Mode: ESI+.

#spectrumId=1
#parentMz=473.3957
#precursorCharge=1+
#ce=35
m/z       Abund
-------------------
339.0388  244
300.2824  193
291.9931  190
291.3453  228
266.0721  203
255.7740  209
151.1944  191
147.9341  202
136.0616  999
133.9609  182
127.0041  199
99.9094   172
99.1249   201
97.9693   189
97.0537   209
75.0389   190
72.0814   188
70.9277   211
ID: By mass alone: 136.0616 C5H6N5+, 72.0814 C4H10N+. Commonly read as 136.0616 (protonated adenine), though other structures fit. Observed at 5.6 min.

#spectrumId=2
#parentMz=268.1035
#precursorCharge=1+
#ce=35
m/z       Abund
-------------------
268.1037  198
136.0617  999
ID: Ion formula C10H14N5O4+; adduct and structure open. This scan alone may not settle the call. (p = 0.94). Observed at 5.4 min.
Peak assignments: 136.0617 = C5H6N5+; 268.1037 = C10H14N5O4+ (precursor)
Structure candidates for C10H13N5O4 [M+H]+, most likely first: 2-(hydroxymethyl)-5-(2-imino-1H-purin-9-yl)oxolane-3,4-diol, N=c1nc2c(c[nH]1)ncn2C1OC(CO)C(O)C1O: 11%; Adenosine, Nc1ncnc2c1ncn2C1OC(CO)C(O)C1O: 6%; 2-(6-aminopurin-9-yl)-5-methoxyoxolane-3,4-diol, COC1OC(n2cnc3c(N)ncnc32)C(O)C1O: 5%; Nc1nncc2c1ncn2C1OC(CO)C(O)C1O: 3%; not listed: 75%

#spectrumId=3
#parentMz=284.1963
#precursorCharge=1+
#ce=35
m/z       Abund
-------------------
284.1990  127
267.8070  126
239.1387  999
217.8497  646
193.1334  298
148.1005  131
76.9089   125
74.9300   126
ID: Best ion formula, uncertain: C14H26N3O3+. This scan alone may not settle the call. (p = 0.83). Observed at 5.4 min.
Peak assignments: 148.1005 = C9H12N2+•; 193.1334 = C11H17N2O+ (loss of C3H9NO2); 239.1387 = C12H19N2O3+ (loss of C2H7N); 284.1990 = C14H26N3O3+ (precursor)

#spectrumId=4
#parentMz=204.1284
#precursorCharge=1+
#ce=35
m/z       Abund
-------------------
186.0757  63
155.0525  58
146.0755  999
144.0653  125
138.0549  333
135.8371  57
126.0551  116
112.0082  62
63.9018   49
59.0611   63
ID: Unassigned. Observed at 5.7 min.

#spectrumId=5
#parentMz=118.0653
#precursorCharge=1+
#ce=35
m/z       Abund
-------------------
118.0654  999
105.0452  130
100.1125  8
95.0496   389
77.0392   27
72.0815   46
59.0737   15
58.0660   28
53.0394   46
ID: Best ion formula, uncertain: C8H8N+. Observed at 5.8 min.

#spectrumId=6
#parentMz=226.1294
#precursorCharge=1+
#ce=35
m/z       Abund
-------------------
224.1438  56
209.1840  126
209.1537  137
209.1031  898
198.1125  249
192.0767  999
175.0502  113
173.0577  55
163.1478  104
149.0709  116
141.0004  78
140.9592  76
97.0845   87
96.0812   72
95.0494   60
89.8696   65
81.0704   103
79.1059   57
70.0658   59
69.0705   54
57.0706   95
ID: Ion formula C9H16N5O2+; adduct and structure open. This ion alone may not settle the call. Observed at 5.4 min.

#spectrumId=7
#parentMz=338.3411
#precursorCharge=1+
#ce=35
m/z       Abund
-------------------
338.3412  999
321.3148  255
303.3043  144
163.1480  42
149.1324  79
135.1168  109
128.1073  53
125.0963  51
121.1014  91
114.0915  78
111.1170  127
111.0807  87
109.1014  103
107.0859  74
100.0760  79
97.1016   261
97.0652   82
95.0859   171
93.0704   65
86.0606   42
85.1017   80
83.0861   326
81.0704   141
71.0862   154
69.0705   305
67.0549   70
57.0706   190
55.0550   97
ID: Ion C22H44NO+, likely [M+H]+ of C22H43NO; structure open. Likely class: Fatty Acyls. (p = 0.94). Observed at 5.7 min.
Peak assignments: 55.0550 = C4H7+; 57.0706 = C4H9+; 67.0549 = C5H7+; 69.0705 = C5H9+; 71.0862 = C5H11+; 81.0704 = C6H9+; 83.0861 = C6H11+; 85.1017 = C6H13+; 86.0606 = C4H8NO+; 93.0704 = C7H9+; 95.0859 = C7H11+; 97.0652 = C6H9O+; 97.1016 = C7H13+; 100.0760 = C5H10NO+; 107.0859 = C8H11+; 109.1014 = C8H13+; 111.0807 = C7H11O+; 111.1170 = C8H15+; 114.0915 = C6H12NO+; 121.1014 = C9H13+; 125.0963 = C8H13O+; 128.1073 = C7H14NO+; 135.1168 = C10H15+; 149.1324 = C11H17+; 163.1480 = C12H19+; 303.3043 = C22H39+ (loss of H2O + NH3); 338.3412 = C22H44NO+ (precursor)

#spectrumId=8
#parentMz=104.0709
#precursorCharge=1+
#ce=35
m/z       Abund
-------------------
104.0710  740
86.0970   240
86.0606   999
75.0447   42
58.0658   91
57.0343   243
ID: Likely 3-aminoisobutanoic acid, CC(CN)C(=O)O (C4H9NO2, [M+H]+). (p = 0.79). Observed at 5.5 min.
Peak assignments: 57.0343 = C3H5O+ (loss of CH5NO); 58.0658 = C3H8N+ (loss of CH2O2); 75.0447 = C3H7O2+ (loss of CH3N); 86.0606 = C4H8NO+ (loss of H2O); 104.0710 = C4H10NO2+ (precursor)
Structure candidates for C4H9NO2 [M+H]+, most likely first: 3-aminoisobutanoic acid, CC(CN)C(=O)O: 79%; not listed: 21%

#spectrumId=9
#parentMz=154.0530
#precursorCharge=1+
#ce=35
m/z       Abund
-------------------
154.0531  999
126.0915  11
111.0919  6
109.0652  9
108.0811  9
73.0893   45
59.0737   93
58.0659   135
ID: No annotation. Observed at 5.7 min.

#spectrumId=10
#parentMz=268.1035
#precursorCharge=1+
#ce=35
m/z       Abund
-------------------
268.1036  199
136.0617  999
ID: Best ion formula, uncertain: C10H14N5O4+. (p = 0.90). Observed at 5.6 min.
Peak assignments: 136.0617 = C5H6N5+; 268.1036 = C10H14N5O4+ (precursor)
Structure candidates for C10H13N5O4 [M+H]+, most likely first: 2-(hydroxymethyl)-5-(2-imino-1H-purin-9-yl)oxolane-3,4-diol, N=c1nc2c(c[nH]1)ncn2C1OC(CO)C(O)C1O: 12%; Adenosine, Nc1ncnc2c1ncn2C1OC(CO)C(O)C1O: 7%; 2-(6-aminopurin-9-yl)-5-methoxyoxolane-3,4-diol, COC1OC(n2cnc3c(N)ncnc32)C(O)C1O: 6%; not listed: 75%

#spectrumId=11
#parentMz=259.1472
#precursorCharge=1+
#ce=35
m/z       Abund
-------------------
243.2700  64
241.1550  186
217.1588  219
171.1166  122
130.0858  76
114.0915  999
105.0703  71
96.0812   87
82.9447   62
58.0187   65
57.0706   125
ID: Ranked ion formulas (unconfirmed): C12H23N2O2S+, score 0.24. By mass alone: 114.0915 C6H12NO+, 105.0703 C8H9+, 96.0812 C6H10N+. Observed at 5.8 min.

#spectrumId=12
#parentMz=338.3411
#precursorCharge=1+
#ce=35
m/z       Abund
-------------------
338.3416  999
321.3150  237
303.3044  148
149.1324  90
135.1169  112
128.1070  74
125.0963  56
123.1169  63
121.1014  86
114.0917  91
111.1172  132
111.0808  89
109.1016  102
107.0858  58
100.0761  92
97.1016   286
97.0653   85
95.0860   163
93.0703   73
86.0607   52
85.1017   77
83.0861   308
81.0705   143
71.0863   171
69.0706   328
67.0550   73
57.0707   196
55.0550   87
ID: Ion C22H44NO+, likely [M+H]+ of C22H43NO; structure open. Likely class: Fatty Acyls. (p = 0.94). Observed at 5.5 min.
Peak assignments: 55.0550 = C4H7+; 57.0707 = C4H9+; 67.0550 = C5H7+; 69.0706 = C5H9+; 71.0863 = C5H11+; 81.0705 = C6H9+; 83.0861 = C6H11+; 85.1017 = C6H13+; 86.0607 = C4H8NO+; 93.0703 = C7H9+; 95.0860 = C7H11+; 97.0653 = C6H9O+; 97.1016 = C7H13+; 100.0761 = C5H10NO+; 107.0858 = C8H11+; 109.1016 = C8H13+; 111.0808 = C7H11O+; 111.1172 = C8H15+; 114.0917 = C6H12NO+; 121.1014 = C9H13+; 123.1169 = C9H15+; 125.0963 = C8H13O+; 128.1070 = C7H14NO+; 135.1169 = C10H15+; 149.1324 = C11H17+; 303.3044 = C22H39+ (loss of H2O + NH3); 321.3150 = C22H41O+ (loss of NH3); 338.3416 = C22H44NO+ (precursor)

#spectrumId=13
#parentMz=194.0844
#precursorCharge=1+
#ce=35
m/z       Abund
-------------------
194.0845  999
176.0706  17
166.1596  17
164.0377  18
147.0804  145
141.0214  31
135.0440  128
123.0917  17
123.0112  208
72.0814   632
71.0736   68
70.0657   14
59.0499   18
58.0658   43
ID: Best ion formula, uncertain: C7H16NO3S+. (p = 0.77). Observed at 5.5 min.
Peak assignments: 58.0658 = C3H8N+; 72.0814 = C4H10N+; 123.0112 = C3H7O3S+ (loss of C4H9N); 194.0845 = C7H16NO3S+ (precursor)

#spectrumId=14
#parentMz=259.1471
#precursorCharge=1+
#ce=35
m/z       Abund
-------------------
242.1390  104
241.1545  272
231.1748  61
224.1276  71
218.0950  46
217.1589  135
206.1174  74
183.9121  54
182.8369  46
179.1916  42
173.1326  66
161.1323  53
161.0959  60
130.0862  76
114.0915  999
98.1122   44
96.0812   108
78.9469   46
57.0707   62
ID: Ranked ion formulas (unconfirmed): C12H23N2O2S+, score 0.33. By mass alone: 130.0862 C6H12NO2+, 114.0915 C6H12NO+, 96.0812 C6H10N+. Observed at 5.6 min.

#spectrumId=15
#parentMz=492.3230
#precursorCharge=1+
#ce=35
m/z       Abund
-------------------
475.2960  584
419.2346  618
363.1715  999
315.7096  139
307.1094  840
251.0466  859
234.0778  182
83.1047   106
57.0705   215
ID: Ion C28H47NO4P+, likely [M+NH4]+ of C28H43O4P; structure open. (p = 0.93). Observed at 5.4 min.
Peak assignments: 57.0705 = C4H9+; 251.0466 = C12H12O4P+; 307.1094 = C16H20O4P+; 419.2346 = C24H36O4P+ (loss of C4H11N)
Structure candidates for C28H43O4P [M+NH4]+, most likely first: bis(2,4-ditert-butylphenyl) hydrogen phosphate, CC(C)(C)c1ccc(OP(=O)(O)Oc2ccc(C(C)(C)C)cc2C(C)(C)C)c(C(C)(C)C)c1: 54%; bis(2,6-ditert-butylphenyl) hydrogen phosphate, CC(C)(C)c1cccc(C(C)(C)C)c1OP(=O)(O)Oc1c(C(C)(C)C)cccc1C(C)(C)C: 4%; bis(3,5-ditert-butylphenyl) hydrogen phosphate, CC(C)(C)c1cc(OP(=O)(O)Oc2cc(C(C)(C)C)cc(C(C)(C)C)c2)cc(C(C)(C)C)c1: 3%; not listed: 39%

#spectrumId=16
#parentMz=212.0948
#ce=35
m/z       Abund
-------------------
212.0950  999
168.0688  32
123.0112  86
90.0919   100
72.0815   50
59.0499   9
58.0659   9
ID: Ion formula C7H18NO4S+; adduct and structure open. (p = 1.00). Observed at 5.8 min.
Peak assignments: 58.0659 = C3H8N+; 59.0499 = C3H7O+; 72.0815 = C4H10N+; 90.0919 = C4H12NO+; 123.0112 = C3H7O3S+ (loss of C4H11NO); 168.0688 = C5H14NO3S+ (loss of C2H4O); 212.0950 = C7H18NO4S+ (precursor)
Structure candidates for C7H17NO4S [M+H]+, most likely first: C[N+](C)(CCO)CCCS(=O)(=O)[O-]: 30%; not listed: 70%

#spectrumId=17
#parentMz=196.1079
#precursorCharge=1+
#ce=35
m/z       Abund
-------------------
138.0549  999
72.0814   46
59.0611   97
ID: Best ion formula, uncertain: C9H14N3O2+. (p = 0.64). Observed at 5.7 min.
Peak assignments: 59.0611 = C2H7N2+; 72.0814 = C4H10N+; 138.0549 = C7H8NO2+ (loss of C2H6N2)

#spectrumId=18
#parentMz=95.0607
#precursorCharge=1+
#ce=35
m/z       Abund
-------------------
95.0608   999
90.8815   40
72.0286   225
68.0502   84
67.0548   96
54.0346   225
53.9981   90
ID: Neutral losses: HCN to 68.0502. By mass alone: 67.0548 C5H7+. Observed at 5.4 min.

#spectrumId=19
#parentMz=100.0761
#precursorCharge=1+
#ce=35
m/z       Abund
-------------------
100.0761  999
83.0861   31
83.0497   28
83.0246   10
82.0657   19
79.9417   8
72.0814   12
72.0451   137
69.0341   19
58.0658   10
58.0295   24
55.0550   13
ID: Ion C5H10NO+, likely [M+H]+ of C5H9NO; structure open. (p = 0.88). Observed at 5.5 min.
Peak assignments: 55.0550 = C4H7+ (loss of CH3NO); 58.0295 = C2H4NO+ (loss of C3H6); 58.0658 = C3H8N+ (loss of C2H2O); 69.0341 = C4H5O+ (loss of CH5N); 72.0451 = C3H6NO+ (loss of C2H4); 72.0814 = C4H10N+ (loss of CO); 82.0657 = C5H8N+ (loss of H2O); 83.0497 = C5H7O+ (loss of NH3); 100.0761 = C5H10NO+ (precursor)
Structure candidates for C5H9NO [M+H]+, most likely first: Butyl isocyanate, CCCCN=C=O: 17%; 4-ethylazetidin-2-one, CCC1CC(=O)N1: 7%; not listed: 76%

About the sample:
Instrument: Q Exactive
Preparation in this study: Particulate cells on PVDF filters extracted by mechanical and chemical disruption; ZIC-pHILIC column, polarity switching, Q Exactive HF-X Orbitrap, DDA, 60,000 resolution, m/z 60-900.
Dose: 90 nM
Time: 96 hours
Setting: Puget Sound seawater, 8 m depth, summer
Treatment: 13C7,15N-labelled homarine
Material: marine particulate matter on filter
Method: HILIC positive mode DDA
Latitude and longitude as deposited: 48.15 N, 123.01 W
Study: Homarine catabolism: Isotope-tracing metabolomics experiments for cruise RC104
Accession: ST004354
